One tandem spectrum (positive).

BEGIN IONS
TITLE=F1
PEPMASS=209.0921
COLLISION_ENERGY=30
70.0655 25 C4H8N+ (loss of C6H5NO3)
72.0448 9 C3H6NO+ (loss of C7H7NO2)
82.0656 12 C5H8N+ (loss of C5H5NO3)
84.0450 8 C4H6NO+ (loss of C6H7NO2)
84.0813 35 C5H10N+ (loss of C5H3NO3)
86.0969 12
107.0497 9 C7H7O+ (loss of C3H6N2O2)
123.9739 10
125.0603 12 C7H9O2+ (loss of C3H4N2O)
125.0717 56 C6H9N2O+ (loss of C4H4O2)
135.0810 9 C9H11O+ (loss of CH2N2O2)
137.0603 8 C8H9O2+ (loss of C2H4N2O)
148.1127 8
149.0606 13 C9H9O2+ (loss of CH4N2O)
150.0557 18 C8H8NO2+ (loss of C2H5NO)
153.0670 10 C7H9N2O2+ (loss of C3H4O)
154.0741 7 C7H10N2O2+•
163.0399 9 C9H7O3+ (loss of CH6N2)
163.0515 7 C8H7N2O2+ (loss of C2H6O)
163.0761 19
163.0879 18 C9H11N2O+ (loss of CH2O2)
164.0713 9 C9H10NO2+ (loss of CH3NO)
164.1077 12
167.0712 10 C9H11O3+ (loss of CH2N2)
167.9644 12
180.1031 9
181.0511 8
181.0611 8 C8H9N2O3+ (loss of C2H4)
181.0981 26 C9H13N2O2+ (loss of CO)
181.1345 18
182.1190 16
191.0722 8
191.0827 31 C10H11N2O2+ (loss of H2O)
191.1189 13
192.1027 11
209.0925 100 precursor
END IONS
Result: C10H13N2O3+; most likely C10H12N2O3 as [M+H]+. No structure assigned. (p = 0.74).

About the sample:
MS platform: Thermo Orbitrap Exploris 480
Preparation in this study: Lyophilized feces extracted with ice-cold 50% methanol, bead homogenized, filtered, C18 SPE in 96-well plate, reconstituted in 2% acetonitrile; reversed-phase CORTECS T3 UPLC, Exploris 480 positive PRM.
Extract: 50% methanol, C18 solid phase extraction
Clinical group: ME/CFS patient
Material: feces
Sample: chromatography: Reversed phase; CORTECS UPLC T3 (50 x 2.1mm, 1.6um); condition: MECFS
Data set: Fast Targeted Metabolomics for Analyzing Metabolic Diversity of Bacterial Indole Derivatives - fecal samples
